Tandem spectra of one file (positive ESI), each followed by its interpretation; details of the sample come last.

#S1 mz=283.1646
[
54.9111; 11%
88.0530; 41%
142.0520; 100% "C9H6N2+•"
]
Ion formula probably C14H23N2O4+. A better scan would help confirm this. tR 26.9 min.
Candidates for C7H11NO2 [2M+H]+, with the chance of each: 1-morpholin-4-ylprop-2-en-1-one, C=CC(=O)N1CCOCC1, p=24% | none of these, p=76%

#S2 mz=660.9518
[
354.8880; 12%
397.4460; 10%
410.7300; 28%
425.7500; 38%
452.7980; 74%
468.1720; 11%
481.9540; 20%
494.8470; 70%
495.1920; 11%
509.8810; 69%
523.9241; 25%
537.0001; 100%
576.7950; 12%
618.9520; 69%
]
Reads as inorganic or metal-containing ion. tR 26.9 min.

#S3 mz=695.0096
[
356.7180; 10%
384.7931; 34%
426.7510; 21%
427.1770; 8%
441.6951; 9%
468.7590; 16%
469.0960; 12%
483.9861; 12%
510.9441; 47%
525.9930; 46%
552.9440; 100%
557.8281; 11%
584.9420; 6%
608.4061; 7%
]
Reads as inorganic or metal-containing ion. tR 26.9 min.

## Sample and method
Source: Homo sapiens
Mass spectrometer: Orbitrap Eclipse
This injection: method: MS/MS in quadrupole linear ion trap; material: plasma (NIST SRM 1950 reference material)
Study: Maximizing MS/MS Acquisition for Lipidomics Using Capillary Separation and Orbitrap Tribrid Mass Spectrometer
